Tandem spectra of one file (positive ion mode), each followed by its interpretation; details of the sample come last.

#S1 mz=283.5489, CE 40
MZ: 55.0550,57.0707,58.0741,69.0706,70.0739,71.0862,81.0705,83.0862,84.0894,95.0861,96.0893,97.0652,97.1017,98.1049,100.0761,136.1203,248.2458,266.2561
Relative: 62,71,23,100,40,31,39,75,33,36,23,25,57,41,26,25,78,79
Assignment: Fragments with one fitting formula: 83.0862 C6H11+, 81.0705 C6H9+, 71.0862 C5H11+, 69.0706 C5H9+, 57.0707 C4H9+, 55.0550 C4H7+. The spectrum may be mixed. RT = 9.9 min

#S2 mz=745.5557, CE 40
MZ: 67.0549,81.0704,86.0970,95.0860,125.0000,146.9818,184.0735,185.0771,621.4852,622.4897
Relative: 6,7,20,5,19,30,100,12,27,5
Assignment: Best ion formula, uncertain: C41H79NO8P+. RT = 9.9 min

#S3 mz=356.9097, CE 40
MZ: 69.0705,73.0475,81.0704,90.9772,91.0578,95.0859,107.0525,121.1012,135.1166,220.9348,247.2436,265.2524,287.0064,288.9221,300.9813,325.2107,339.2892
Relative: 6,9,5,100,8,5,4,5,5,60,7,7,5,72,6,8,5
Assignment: Fragments with one fitting formula: 135.1166 C10H15+, 121.1012 C9H13+, 95.0859 C7H11+, 81.0704 C6H9+, 69.0705 C5H9+. RT = 10.1 min

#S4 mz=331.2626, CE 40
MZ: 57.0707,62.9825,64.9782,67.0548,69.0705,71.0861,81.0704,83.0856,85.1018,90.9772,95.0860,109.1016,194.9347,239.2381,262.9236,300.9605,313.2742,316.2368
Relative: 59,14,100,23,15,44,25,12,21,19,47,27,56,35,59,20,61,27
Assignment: Fragments with one fitting formula: 109.1016 C8H13+, 95.0860 C7H11+, 85.1018 C6H13+, 83.0856 C6H11+, 81.0704 C6H9+, 71.0861 C5H11+, 69.0705 C5H9+, 67.0548 C5H7+, 57.0707 C4H9+. The spectrum may be mixed. RT = 10.3 min

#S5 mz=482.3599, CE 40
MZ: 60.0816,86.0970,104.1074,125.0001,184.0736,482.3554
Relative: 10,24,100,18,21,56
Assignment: Fragments with one fitting formula: 104.1074 C5H14NO+, 86.0970 C5H12N+, 60.0816 C3H10N+. RT = 10.3 min

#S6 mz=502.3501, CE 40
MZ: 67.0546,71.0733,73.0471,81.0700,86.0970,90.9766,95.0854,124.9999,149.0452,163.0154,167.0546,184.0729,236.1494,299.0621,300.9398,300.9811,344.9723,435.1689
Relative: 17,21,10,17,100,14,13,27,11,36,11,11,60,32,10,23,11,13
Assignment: Fragments with one fitting formula: 95.0854 C7H11+, 86.0970 C5H12N+, 81.0700 C6H9+, 67.0546 C5H7+. RT = 10.3 min

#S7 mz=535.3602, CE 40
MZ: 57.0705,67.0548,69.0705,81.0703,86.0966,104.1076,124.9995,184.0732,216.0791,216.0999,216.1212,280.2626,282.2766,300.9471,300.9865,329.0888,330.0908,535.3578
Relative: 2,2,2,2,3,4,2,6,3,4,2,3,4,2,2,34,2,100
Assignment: Fragments with one fitting formula: 104.1076 C5H14NO+, 86.0966 C5H12N+, 81.0703 C6H9+, 69.0705 C5H9+, 67.0548 C5H7+, 57.0705 C4H9+. RT = 10.4 min

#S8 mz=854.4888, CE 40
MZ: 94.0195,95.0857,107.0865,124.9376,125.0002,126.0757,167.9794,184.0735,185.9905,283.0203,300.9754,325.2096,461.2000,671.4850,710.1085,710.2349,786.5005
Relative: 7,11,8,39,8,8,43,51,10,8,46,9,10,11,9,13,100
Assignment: Fragments with one fitting formula: 107.0865 C8H11+, 95.0857 C7H11+. RT = 10.5 min

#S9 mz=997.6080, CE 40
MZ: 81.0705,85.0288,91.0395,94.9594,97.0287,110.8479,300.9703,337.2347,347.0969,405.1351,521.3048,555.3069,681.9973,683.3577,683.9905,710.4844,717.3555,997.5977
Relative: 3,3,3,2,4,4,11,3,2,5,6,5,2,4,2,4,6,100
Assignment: Fragments with one fitting formula: 97.0287 C5H5O2+, 91.0395 C3H7O3+, 85.0288 C4H5O2+, 81.0705 C6H9+. RT = 10.5 min

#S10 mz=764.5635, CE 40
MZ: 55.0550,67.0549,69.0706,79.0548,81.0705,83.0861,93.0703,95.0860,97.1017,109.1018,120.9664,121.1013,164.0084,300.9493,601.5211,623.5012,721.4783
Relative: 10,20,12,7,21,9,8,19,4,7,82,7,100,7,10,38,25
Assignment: Fragments with one fitting formula: 121.1013 C9H13+, 109.1018 C8H13+, 95.0860 C7H11+, 93.0703 C7H9+, 83.0861 C6H11+, 81.0705 C6H9+, 79.0548 C6H7+, 69.0706 C5H9+, 67.0549 C5H7+, 55.0550 C4H7+. The spectrum may be mixed. RT = 10.5 min

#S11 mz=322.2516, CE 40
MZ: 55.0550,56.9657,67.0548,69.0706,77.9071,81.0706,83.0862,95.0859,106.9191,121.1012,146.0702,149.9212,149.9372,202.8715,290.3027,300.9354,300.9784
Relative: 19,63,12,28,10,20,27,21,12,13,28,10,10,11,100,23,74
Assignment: Fragments with one fitting formula: 121.1012 C9H13+, 95.0859 C7H11+, 83.0862 C6H11+, 81.0706 C6H9+, 69.0706 C5H9+, 67.0548 C5H7+, 55.0550 C4H7+. RT = 10.5 min

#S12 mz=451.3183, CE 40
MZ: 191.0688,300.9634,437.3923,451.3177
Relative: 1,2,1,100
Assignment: Best ion formula, uncertain: C28H44NaO3+. RT = 10.6 min

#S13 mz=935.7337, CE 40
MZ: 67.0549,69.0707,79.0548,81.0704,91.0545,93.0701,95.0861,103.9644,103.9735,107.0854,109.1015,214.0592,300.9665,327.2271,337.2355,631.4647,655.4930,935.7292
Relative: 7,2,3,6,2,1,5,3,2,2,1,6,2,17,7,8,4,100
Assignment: Best ion formula, uncertain: C57H100NaO8+. Confidence 0.63. RT = 10.6 min.
Peak assignments: 67.0549 = C5H7+; 69.0707 = C5H9+; 79.0548 = C6H7+; 81.0704 = C6H9+; 91.0545 = C7H7+; 93.0701 = C7H9+; 95.0861 = C7H11+; 107.0854 = C8H11+; 109.1015 = C8H13+; 337.2355 = C18H34NaO4+; 935.7292 = C57H100NaO8+ (precursor)

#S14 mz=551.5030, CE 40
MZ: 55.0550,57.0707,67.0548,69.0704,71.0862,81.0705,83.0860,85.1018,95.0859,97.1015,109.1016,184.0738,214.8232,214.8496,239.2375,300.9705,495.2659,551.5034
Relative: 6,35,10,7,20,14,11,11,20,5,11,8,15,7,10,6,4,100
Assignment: Best ion formula, uncertain: C35H67O4+. RT = 10.6 min.
Peak assignments: 55.0550 = C4H7+; 57.0707 = C4H9+; 67.0548 = C5H7+; 69.0704 = C5H9+; 71.0862 = C5H11+; 81.0705 = C6H9+; 83.0860 = C6H11+; 85.1018 = C6H13+; 95.0859 = C7H11+; 97.1015 = C7H13+; 109.1016 = C8H13+; 239.2375 = C16H31O+; 551.5034 = C35H67O4+ (precursor)

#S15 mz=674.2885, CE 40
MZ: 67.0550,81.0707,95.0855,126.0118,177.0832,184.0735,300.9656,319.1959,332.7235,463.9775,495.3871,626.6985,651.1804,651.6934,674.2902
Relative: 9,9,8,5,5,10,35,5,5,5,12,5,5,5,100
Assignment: Fragments with one fitting formula: 95.0855 C7H11+, 81.0707 C6H9+, 67.0550 C5H7+. RT = 10.7 min

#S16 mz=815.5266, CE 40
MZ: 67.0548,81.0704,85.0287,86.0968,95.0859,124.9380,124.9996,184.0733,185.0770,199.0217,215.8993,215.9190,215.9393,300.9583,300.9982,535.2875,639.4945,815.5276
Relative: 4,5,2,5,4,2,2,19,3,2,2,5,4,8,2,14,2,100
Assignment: Precursor loses C6H8O6 to 639.4945. Fragments with one fitting formula: 95.0859 C7H11+, 86.0968 C5H12N+, 85.0287 C4H5O2+, 81.0704 C6H9+, 67.0548 C5H7+. RT = 10.7 min

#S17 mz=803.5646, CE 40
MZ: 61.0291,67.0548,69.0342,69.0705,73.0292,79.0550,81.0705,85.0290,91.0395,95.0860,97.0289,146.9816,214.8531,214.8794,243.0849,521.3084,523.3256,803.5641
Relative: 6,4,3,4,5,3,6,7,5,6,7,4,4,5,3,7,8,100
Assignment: Fragments with one fitting formula: 97.0289 C5H5O2+, 95.0860 C7H11+, 91.0395 C3H7O3+, 85.0290 C4H5O2+, 81.0705 C6H9+, 79.0550 C6H7+, 73.0292 C3H5O2+, 69.0705 C5H9+, 69.0342 C4H5O+, 67.0548 C5H7+, 61.0291 C2H5O2+. RT = 11.0 min

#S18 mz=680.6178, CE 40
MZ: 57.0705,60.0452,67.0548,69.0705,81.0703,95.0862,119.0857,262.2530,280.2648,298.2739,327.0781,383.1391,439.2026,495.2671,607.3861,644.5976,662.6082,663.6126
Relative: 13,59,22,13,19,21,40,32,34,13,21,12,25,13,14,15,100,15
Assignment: C42H82NO5+; most likely C42H81NO5 as [M+H]+. No structure assigned. Confidence 0.81. The spectrum may be mixed. RT = 11.0 min.
Peak assignments: 57.0705 = C4H9+; 60.0452 = C2H6NO+; 67.0548 = C5H7+; 69.0705 = C5H9+; 81.0703 = C6H9+; 95.0862 = C7H11+; 119.0857 = C9H11+; 262.2530 = C18H32N+; 280.2648 = C18H34NO+; 298.2739 = C18H36NO2+; 644.5976 = C42H78NO3+; 662.6082 = C42H80NO4+

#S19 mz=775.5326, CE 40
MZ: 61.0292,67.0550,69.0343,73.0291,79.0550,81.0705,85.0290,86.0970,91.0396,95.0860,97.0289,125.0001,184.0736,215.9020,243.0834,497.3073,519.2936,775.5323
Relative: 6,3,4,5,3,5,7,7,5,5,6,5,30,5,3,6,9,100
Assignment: Fragments with one fitting formula: 97.0289 C5H5O2+, 95.0860 C7H11+, 91.0396 C3H7O3+, 86.0970 C5H12N+, 85.0290 C4H5O2+, 81.0705 C6H9+, 79.0550 C6H7+, 73.0291 C3H5O2+, 69.0343 C4H5O+, 67.0550 C5H7+, 61.0292 C2H5O2+. RT = 11.0 min

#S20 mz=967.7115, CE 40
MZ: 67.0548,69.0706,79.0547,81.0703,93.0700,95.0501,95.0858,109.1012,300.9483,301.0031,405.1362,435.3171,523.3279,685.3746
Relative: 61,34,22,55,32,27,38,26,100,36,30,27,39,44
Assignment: Fragments with one fitting formula: 109.1012 C8H13+, 95.0858 C7H11+, 93.0700 C7H9+, 81.0703 C6H9+, 79.0547 C6H7+, 69.0706 C5H9+, 67.0548 C5H7+. RT = 11.0 min

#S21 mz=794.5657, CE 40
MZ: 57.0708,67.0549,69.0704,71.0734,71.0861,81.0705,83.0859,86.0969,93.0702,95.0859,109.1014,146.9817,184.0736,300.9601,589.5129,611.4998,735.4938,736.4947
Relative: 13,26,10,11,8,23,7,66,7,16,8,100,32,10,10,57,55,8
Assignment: Best ion formula, uncertain: C45H81NO8P+. This scan alone may not settle the call. RT = 11.1 min

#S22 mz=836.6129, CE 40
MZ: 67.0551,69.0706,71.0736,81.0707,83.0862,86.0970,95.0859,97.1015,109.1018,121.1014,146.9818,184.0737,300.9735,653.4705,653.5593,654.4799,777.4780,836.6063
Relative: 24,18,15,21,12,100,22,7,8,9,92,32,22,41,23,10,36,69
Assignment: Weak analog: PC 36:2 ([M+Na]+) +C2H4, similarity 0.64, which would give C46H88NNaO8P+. Fragments with one fitting formula: 121.1014 C9H13+, 109.1018 C8H13+, 97.1015 C7H13+, 95.0859 C7H11+, 86.0970 C5H12N+, 83.0862 C6H11+, 81.0707 C6H9+, 69.0706 C5H9+, 67.0551 C5H7+. The spectrum may be mixed. RT = 11.1 min

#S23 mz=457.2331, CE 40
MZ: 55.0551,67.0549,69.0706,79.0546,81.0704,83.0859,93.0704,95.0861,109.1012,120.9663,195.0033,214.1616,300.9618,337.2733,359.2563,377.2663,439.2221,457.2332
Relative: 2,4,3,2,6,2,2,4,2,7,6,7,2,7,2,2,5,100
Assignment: Ion formula C21H39NaO7P+; adduct and structure open. Likely class: Glycerophospholipids. Confidence 0.94. RT = 11.2 min.
Peak assignments: 55.0551 = C4H7+; 67.0549 = C5H7+; 69.0706 = C5H9+; 79.0546 = C6H7+; 81.0704 = C6H9+; 83.0859 = C6H11+; 93.0704 = C7H9+; 95.0861 = C7H11+; 109.1012 = C8H13+; 195.0033 = C3H9NaO6P+; 337.2733 = C19H38NaO3+; 359.2563 = C21H36NaO3+; 377.2663 = C21H38NaO4+; 439.2221 = C21H37NaO6P+; 457.2332 = C21H39NaO7P+ (precursor)

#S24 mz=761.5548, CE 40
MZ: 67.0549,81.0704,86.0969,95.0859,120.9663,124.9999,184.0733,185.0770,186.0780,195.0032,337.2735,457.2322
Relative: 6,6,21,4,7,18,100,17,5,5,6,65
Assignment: Fragments with one fitting formula: 86.0969 C5H12N+, 81.0704 C6H9+, 67.0549 C5H7+. The spectrum may be mixed. RT = 11.2 min

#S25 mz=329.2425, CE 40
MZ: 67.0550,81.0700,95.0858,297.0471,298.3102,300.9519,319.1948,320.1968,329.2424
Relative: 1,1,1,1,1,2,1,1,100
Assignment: Fragments with one fitting formula: 95.0858 C7H11+, 81.0700 C6H9+, 67.0550 C5H7+. RT = 11.2 min

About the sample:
Organism or sample type: Triticum aestivum
Acquired on: Thermo Q Exactive HF-X Orbitrap
Sample metadata: material: grain; strain: Zhoumai 22; method: positive polarity, C18; extract: 80% methanol; chromatography: Reversed phase; Thermo Hypersil GOLD C18 (100 x 2.1mm, 1.9um); cultivar: ZM22
Dataset: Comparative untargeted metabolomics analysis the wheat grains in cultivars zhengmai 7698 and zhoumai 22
